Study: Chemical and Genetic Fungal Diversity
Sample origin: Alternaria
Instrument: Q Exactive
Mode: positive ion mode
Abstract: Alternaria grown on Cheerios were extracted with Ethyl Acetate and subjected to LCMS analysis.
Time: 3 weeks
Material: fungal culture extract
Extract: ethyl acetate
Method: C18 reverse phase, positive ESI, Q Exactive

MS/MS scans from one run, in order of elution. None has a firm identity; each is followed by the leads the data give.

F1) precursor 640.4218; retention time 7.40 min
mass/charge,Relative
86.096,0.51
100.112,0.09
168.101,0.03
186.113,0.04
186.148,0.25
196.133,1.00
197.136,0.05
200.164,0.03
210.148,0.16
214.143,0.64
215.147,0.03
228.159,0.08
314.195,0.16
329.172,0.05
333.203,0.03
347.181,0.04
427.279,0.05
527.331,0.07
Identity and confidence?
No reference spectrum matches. No formula scored well. By mass alone: 100.112 C6H14N+, 86.096 C5H12N+.

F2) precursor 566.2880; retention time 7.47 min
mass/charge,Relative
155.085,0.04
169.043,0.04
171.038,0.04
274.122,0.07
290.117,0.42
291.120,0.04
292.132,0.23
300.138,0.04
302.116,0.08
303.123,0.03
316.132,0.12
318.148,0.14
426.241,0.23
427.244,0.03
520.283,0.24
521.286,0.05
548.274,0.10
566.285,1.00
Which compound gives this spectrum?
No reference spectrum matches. Candidate ion formulas, none certain: C28H44N3O7S+ (score 0.76, explains 84%). The first would be C28H43N3O7S as [M+H]+. Assuming C28H44N3O7S+: main product ions: 520.283 C27H42N3O5S+, 426.241 C21H36N3O4S+, 318.148 C13H24N3O4S+, 316.132 C13H22N3O4S+, 303.123 C17H19O5+, 169.043 C7H9N2OS+, 155.085 C12H11+. Neutral losses: CH2O2 to 520.283.

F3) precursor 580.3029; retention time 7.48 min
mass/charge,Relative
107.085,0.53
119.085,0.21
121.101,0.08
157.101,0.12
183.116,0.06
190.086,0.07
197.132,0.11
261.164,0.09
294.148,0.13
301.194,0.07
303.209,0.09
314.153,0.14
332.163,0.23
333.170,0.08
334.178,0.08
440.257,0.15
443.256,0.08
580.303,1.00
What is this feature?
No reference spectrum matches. Candidate ion formulas, none certain: C37H42NO5+ (score 0.56, explains 100%); C29H46N3O7S+ (score 0.39, explains 100%). Assuming C37H42NO5+: assigned ions: 443.256 C30H35O3+, 440.257 C30H34NO2+, 334.178 C22H24NO2+, 332.163 C22H22NO2+, 314.153 C22H20NO+, 303.209 C23H27+, 301.194 C23H25+, 294.148 C19H20NO2+, 261.164 C20H21+, 197.132 C15H17+, 190.086 C11H12NO2+, 183.116 C14H15+, 157.101 C12H13+, 119.085 C9H11+, 107.085 C8H11+.

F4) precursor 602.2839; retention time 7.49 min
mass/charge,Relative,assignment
81.070,0.07,C6H9+
95.085,0.06,C7H11+
107.085,0.07,C8H11+
137.059,0.06,C8H9O2+
163.036,0.06,
337.142,0.23,C21H21O4+
338.148,0.06,
354.145,0.08,
355.153,0.61,C21H23O5+
356.159,0.16,
444.228,0.75,
445.232,0.14,
462.239,0.80,
463.242,0.13,
465.238,0.06,C27H33N2O5+
584.274,0.51,C34H38N3O6+
585.278,0.11,
602.284,1.00,precursor
Annotation?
Tentative composition C34H40N3O7+. (p = 0.59)

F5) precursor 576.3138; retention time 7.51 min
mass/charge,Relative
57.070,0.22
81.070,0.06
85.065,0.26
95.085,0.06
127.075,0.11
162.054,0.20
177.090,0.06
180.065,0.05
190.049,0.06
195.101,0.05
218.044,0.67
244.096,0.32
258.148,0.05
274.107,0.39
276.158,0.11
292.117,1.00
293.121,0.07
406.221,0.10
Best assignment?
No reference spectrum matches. Candidate ion formulas, none certain: C31H46NO9+ (score 0.43, explains 97%). By mass alone: 127.075 C7H11O2+, 95.085 C7H11+, 85.065 C5H9O+, 81.070 C6H9+, 57.070 C4H9+.

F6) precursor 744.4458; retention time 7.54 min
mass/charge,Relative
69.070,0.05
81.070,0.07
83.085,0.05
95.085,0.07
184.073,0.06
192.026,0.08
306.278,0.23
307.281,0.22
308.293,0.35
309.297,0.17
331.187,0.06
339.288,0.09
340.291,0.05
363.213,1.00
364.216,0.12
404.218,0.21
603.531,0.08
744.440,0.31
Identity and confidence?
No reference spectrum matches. No formula scored well. By mass alone: 95.085 C7H11+, 83.085 C6H11+, 81.070 C6H9+, 69.070 C5H9+.

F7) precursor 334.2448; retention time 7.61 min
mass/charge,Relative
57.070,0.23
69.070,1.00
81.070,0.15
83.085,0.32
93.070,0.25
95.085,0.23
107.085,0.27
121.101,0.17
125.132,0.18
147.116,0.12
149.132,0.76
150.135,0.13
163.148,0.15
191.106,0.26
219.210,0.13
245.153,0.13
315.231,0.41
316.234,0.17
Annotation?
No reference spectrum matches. No formula scored well. By mass alone: 163.148 C12H19+, 149.132 C11H17+, 125.132 C9H17+, 107.085 C8H11+, 95.085 C7H11+, 93.070 C7H9+, 83.085 C6H11+, 81.070 C6H9+, 69.070 C5H9+, 57.070 C4H9+.

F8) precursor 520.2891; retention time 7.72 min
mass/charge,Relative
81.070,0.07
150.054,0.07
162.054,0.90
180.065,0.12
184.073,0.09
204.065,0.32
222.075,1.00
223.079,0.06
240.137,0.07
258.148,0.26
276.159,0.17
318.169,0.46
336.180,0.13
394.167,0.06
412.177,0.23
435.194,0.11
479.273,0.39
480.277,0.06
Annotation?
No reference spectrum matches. Candidate ion formulas, none certain: C28H42NO8+ (score 0.55, explains 72%). Assuming C28H42NO8+: peaks explained: 336.180 C18H26NO5+, 318.169 C18H24NO4+, 276.159 C16H22NO3+, 258.148 C16H20NO2+, 240.137 C16H18NO+, 222.075 C11H12NO4+, 204.065 C11H10NO3+, 180.065 C9H10NO3+, 162.054 C9H8NO2+, 150.054 C8H8NO2+, 81.070 C6H9+.

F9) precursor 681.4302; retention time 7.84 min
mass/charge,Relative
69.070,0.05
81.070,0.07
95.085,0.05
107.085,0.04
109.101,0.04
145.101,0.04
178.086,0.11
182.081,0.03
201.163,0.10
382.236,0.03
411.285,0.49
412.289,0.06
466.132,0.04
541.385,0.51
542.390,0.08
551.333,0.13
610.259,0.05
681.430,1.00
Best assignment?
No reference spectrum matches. Candidate ion formulas, none certain: C36H61N2O10+ (score 0.36, explains 89%). By mass alone: 145.101 C11H13+, 109.101 C8H13+, 107.085 C8H11+, 95.085 C7H11+, 81.070 C6H9+, 69.070 C5H9+.

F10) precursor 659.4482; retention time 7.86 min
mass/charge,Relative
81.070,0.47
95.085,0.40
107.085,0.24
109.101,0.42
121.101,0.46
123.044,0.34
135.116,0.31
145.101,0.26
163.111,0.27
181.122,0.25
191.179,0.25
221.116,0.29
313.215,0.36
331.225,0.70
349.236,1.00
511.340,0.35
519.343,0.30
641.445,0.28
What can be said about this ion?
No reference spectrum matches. Candidate ion formulas, none certain: C39H63O8+ (score 0.25, explains 91%). By mass alone: 163.111 C11H15O+, 145.101 C11H13+, 135.116 C10H15+, 123.044 C7H7O2+, 109.101 C8H13+, 107.085 C8H11+, 95.085 C7H11+, 81.070 C6H9+.

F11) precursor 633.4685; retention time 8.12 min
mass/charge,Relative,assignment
67.054,0.01,C5H7+
69.070,0.01,C5H9+
81.070,0.02,C6H9+
95.085,0.02,C7H11+
109.064,0.02,C7H9O+
137.060,0.04,C8H9O2+
165.127,0.02,C11H17O+
307.226,0.05,C19H31O3+
308.229,0.02,
319.223,0.04,C18H32NaO3+
335.219,0.02,C18H32NaO4+
336.223,0.01,
337.234,0.25,C18H34NaO4+
338.237,0.04,
339.249,0.01,C18H36NaO4+
353.229,0.01,C18H34NaO5+
615.458,0.01,C36H64NaO6+
633.468,1.00,precursor
What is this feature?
Tentative composition C36H66NaO7+. (p = 0.57)

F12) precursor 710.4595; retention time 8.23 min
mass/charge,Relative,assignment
67.054,0.26,C5H7+
81.070,0.36,C6H9+
83.085,0.23,C6H11+
93.070,0.26,C7H9+
95.085,0.47,C7H11+
105.070,0.32,C8H9+
107.085,0.34,C8H11+
109.101,0.30,C8H13+
119.085,0.21,C9H11+
121.101,0.35,
133.101,0.25,C10H13+
139.111,0.31,C9H15O+
145.101,0.38,C11H13+
178.086,0.90,C10H12NO2+
201.163,1.00,C15H21+
293.210,0.34,C18H29O3+
364.226,0.28,C24H30NO2+
382.236,0.25,C24H32NO3+
Identity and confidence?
Tentative composition C42H64NO8+. (p = 0.63)

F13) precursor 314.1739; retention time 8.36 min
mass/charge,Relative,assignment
69.070,0.12,C5H9+
81.070,0.19,C6H9+
95.085,0.12,C7H11+
107.085,0.20,C8H11+
126.055,0.31,C6H8NO2+
133.101,0.15,C10H13+
135.116,0.14,C10H15+
138.055,0.25,C7H8NO2+
147.116,0.24,C11H15+
152.070,0.11,C8H10NO2+
159.116,0.11,C12H15+
161.132,0.14,C12H17+
163.148,0.58,C12H19+
170.044,1.00,
273.075,0.20,
286.179,0.85,C18H24NO2+
296.163,0.29,C19H22NO2+
314.174,0.61,precursor
What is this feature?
Composition C19H24NO3+; not identified further. (p = 0.95)

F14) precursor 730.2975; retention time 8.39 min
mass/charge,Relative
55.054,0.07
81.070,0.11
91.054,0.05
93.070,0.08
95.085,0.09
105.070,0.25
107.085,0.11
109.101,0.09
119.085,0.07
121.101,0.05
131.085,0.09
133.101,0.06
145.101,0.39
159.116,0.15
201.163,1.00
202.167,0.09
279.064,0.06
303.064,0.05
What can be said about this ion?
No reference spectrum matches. Candidate ion formulas, none certain: C44H44NO9+ (score 0.09, explains 96%). By mass alone: 159.116 C12H15+, 145.101 C11H13+, 133.101 C10H13+, 131.085 C10H11+, 119.085 C9H11+, 109.101 C8H13+, 107.085 C8H11+, 105.070 C8H9+, 95.085 C7H11+, 93.070 C7H9+, 81.070 C6H9+, 55.054 C4H7+.

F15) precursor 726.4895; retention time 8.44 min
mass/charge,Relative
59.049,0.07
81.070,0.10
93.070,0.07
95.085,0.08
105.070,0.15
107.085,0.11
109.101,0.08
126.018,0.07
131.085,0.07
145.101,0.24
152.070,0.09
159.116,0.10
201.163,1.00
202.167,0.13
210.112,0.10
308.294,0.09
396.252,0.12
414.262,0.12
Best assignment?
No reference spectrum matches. Candidate ion formulas, none certain: C41H69NNaO8+ (score 0.14, explains 95%). By mass alone: 159.116 C12H15+, 152.070 C8H10NO2+, 145.101 C11H13+, 131.085 C10H11+, 126.018 C5H4NO3+, 109.101 C8H13+, 107.085 C8H11+, 105.070 C8H9+, 95.085 C7H11+, 93.070 C7H9+, 81.070 C6H9+, 59.049 C3H7O+.
